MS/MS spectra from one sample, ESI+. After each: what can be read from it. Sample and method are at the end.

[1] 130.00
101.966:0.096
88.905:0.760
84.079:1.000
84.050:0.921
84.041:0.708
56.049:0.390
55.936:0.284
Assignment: Likely inorganic or metal-containing ion. This scan alone may not settle the call. Elutes at 2.8 min.

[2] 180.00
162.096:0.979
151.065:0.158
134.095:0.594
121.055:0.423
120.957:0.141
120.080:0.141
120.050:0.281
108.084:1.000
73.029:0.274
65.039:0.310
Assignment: Likely inorganic or metal-containing ion. This scan alone may not settle the call. Elutes at 2.8 min.

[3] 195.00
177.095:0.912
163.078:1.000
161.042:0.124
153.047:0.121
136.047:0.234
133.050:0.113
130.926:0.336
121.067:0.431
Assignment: Likely inorganic or metal-containing ion. This scan alone may not settle the call. Elutes at 2.8 min.

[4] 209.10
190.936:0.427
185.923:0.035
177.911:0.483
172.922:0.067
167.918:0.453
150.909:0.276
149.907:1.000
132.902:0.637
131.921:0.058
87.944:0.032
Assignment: Likely inorganic or metal-containing ion. Elutes at 2.8 min.

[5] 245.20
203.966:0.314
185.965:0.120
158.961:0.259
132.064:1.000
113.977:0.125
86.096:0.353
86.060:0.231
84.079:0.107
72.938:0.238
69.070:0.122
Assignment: Likely inorganic or metal-containing ion. This scan alone may not settle the call. Elutes at 2.8 min.

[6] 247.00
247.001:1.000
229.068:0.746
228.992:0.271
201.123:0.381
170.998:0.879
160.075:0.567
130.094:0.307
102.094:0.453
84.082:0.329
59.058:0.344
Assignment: Likely inorganic or metal-containing ion. This scan alone may not settle the call. Elutes at 2.8 min.

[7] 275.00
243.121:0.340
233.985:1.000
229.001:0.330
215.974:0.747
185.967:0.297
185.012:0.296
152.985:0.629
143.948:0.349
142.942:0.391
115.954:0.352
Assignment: Likely inorganic or metal-containing ion. This scan alone may not settle the call. Elutes at 2.8 min.

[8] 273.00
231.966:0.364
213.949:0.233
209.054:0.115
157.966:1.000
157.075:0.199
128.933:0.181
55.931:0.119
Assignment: Likely inorganic or metal-containing ion. This scan alone may not settle the call. Elutes at 2.8 min.

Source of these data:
Sample origin: Mus musculus
Instrument: ABI Sciex 5600 TripleTOF
This injection: genotype: wild type; treatment: none (chow diet); material: serum; chromatography: Reversed phase; ACQUITY UPLC BEH C18 (100 x 2.1mm,1.7um)
Data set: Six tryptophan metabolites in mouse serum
